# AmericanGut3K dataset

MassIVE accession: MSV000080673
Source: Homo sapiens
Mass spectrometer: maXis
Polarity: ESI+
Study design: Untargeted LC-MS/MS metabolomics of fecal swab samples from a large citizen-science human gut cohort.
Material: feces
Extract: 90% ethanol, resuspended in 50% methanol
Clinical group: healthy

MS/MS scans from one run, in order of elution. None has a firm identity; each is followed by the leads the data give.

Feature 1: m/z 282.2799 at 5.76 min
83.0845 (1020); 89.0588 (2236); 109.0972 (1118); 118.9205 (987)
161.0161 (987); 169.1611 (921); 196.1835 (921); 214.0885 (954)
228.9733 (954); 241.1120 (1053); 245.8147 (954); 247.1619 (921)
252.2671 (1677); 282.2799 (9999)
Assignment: Best ion formula, uncertain: C18H36NO+. May be an in-source fragment.

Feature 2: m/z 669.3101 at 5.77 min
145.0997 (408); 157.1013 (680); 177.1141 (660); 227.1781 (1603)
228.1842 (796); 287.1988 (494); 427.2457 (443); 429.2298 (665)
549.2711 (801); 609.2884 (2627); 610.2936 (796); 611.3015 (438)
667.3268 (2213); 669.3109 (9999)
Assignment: Best ion formula, uncertain: C31H50NaO14+. (p = 0.71).
Peaks:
157.1013 C12H13+
287.1988 C17H28NaO2+
427.2457 C24H36NaO5+
609.2884 C29H46NaO12+ (C2H4O2 lost)
669.3109 C31H50NaO14+ (precursor)

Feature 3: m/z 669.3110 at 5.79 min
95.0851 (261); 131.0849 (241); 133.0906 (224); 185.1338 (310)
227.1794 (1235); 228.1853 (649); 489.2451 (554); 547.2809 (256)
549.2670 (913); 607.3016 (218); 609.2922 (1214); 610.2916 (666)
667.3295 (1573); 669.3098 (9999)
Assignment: Best ion formula, uncertain: C31H50NaO14+. This scan alone may not settle the call.

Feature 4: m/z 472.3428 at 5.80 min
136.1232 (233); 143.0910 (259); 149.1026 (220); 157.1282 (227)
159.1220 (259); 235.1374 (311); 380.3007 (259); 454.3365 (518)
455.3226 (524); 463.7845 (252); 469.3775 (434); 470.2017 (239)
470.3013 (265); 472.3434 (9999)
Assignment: Best ion formula, uncertain: C29H46NO4+.

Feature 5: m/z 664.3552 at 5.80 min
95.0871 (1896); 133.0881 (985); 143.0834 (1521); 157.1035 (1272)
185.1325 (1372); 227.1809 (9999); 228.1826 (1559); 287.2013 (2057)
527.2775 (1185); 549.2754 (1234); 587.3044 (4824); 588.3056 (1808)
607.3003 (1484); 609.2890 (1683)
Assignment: Best ion formula, uncertain: C31H54NO14+. This ion alone may not settle the call. (p = 0.79).
Peaks:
185.1325 C14H17+
227.1809 C17H23+
287.2013 C19H27O2+
607.3003 C28H47O14+ (C3H7N lost)

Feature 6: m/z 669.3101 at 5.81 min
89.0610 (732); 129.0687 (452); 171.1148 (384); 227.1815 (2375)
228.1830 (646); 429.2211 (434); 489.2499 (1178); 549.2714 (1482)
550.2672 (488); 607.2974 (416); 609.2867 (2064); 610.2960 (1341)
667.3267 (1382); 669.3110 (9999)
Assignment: Best ion formula, uncertain: C31H50NaO14+. This scan alone may not settle the call.

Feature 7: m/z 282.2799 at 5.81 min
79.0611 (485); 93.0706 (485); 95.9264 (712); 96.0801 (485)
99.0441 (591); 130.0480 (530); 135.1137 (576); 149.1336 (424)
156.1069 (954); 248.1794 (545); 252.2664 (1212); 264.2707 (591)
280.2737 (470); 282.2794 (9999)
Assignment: Ion formula C18H36NO+; adduct and structure open. May be an in-source fragment.

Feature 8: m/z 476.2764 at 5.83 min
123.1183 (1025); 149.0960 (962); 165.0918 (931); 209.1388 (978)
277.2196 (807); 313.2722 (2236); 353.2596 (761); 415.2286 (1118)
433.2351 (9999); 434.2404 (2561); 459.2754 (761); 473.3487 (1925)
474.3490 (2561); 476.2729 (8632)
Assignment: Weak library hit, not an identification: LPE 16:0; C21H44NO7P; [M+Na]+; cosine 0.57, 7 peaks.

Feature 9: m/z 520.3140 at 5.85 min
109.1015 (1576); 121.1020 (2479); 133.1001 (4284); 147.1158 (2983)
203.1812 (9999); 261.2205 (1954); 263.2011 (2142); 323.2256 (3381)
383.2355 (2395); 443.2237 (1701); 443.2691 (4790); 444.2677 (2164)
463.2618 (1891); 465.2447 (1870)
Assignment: Ion formula C25H46NO10+; adduct and structure open. This scan alone may not settle the call.

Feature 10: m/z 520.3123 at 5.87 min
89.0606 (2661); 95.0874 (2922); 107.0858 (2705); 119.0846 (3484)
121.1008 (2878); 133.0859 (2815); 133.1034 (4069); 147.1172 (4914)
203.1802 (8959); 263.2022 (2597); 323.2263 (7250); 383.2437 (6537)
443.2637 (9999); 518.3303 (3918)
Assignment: Best ion formula, uncertain: C25H46NO10+. This scan alone may not settle the call. (p = 0.81).
Peaks:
89.0606 C4H9O2+
107.0858 C8H11+
121.1008 C9H13+
133.0859 C6H13O3+
147.1172 C11H15+
203.1802 C15H23+
263.2022 C17H27O2+
323.2263 C22H29NO+•
383.2437 C21H35O6+ (C4H11NO4 lost)
443.2637 C23H39O8+ (C2H7NO2 lost)

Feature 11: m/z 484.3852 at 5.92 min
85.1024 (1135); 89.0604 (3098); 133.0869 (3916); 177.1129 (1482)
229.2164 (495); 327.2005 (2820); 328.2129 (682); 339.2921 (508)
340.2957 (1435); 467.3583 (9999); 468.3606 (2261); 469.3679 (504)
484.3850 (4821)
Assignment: C24H54NO8+; most likely C24H50O8 as [M+NH4]+. No structure assigned. This scan alone may not settle the call. (p = 0.70).
Peaks:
85.1024 C6H13+
89.0604 C4H9O2+
133.0869 C6H13O3+
177.1129 C8H17O4+
229.2164 C14H29O2+
339.2921 C21H39O3+ (C3H15NO5 lost)
467.3583 C24H51O8+ (NH3 lost)
484.3850 C24H54NO8+ (precursor)
Structure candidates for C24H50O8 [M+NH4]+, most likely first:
CCCCCCCCCCOCCOCCOCCOCCOCCOCCOCCO: 0.24
CCCCCCCCCCC(O)COCCOCCOCCOCCOCCOCCO: 0.04
CCCCCC(CCCC)OCCOCCOCCOCCOCCOCCOCCO: 0.03
something else: 0.69

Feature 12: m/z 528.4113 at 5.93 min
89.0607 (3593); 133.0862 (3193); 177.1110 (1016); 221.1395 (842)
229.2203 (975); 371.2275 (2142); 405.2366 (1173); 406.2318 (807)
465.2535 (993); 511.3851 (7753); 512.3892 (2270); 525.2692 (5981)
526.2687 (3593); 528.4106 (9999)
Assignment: C26H58NO9+; most likely C26H54O9 as [M+NH4]+. No structure assigned.

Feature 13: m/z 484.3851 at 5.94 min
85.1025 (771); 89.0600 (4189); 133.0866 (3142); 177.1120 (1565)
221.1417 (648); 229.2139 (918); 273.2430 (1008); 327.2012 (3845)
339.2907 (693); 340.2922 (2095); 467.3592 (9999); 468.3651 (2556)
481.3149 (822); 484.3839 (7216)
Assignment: Tentatively CCCCCCCCCCOCCOCCOCCOCCOCCOCCOCCO or a related isomer (C24H50O8, [M+NH4]+). Class: Organooxygen compounds. (p = 0.56).
Peaks:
85.1025 C6H13+
89.0600 C4H9O2+
133.0866 C6H13O3+
177.1120 C8H17O4+
327.2012 C14H31O8+ (C10H23N lost)
339.2907 C21H39O3+ (C3H15NO5 lost)
467.3592 C24H51O8+ (NH3 lost)
484.3839 C24H54NO8+ (precursor)
Structure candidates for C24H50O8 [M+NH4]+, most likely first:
CCCCCCCCCCOCCOCCOCCOCCOCCOCCOCCO: 0.56
CC(C)CCCCCCCOCCOCCOCCOCCOCCOCCOCCO: 0.06
something else: 0.38

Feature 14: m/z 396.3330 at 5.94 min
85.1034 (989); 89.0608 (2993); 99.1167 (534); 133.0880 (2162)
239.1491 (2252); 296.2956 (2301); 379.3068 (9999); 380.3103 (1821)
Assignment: Ion formula C20H46NO6+; adduct and structure open. Class: Organooxygen compounds. This scan alone may not settle the call. (p = 0.98).
Peaks:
89.0608 C4H9O2+
99.1167 C7H15+
239.1491 C10H23O6+ (C10H23N lost)
296.2956 C19H38NO+ (CH8O5 lost)
379.3068 C20H43O6+ (NH3 lost)

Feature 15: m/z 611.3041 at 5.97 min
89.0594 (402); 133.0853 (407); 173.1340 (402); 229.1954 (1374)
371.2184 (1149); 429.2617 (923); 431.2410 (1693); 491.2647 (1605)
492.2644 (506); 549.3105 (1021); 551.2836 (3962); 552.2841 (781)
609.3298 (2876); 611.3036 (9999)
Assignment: Best ion formula, uncertain: C29H48NaO12+. This scan alone may not settle the call. (p = 0.88).
Peaks:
89.0594 C4H9O2+
173.1340 C13H17+
229.1954 C17H25+
429.2617 C24H38NaO5+ (C5H10O7 lost)
431.2410 C23H36NaO6+ (C6H12O6 lost)
551.2836 C27H44NaO10+ (C2H4O2 lost)
611.3036 C29H48NaO12+ (precursor)
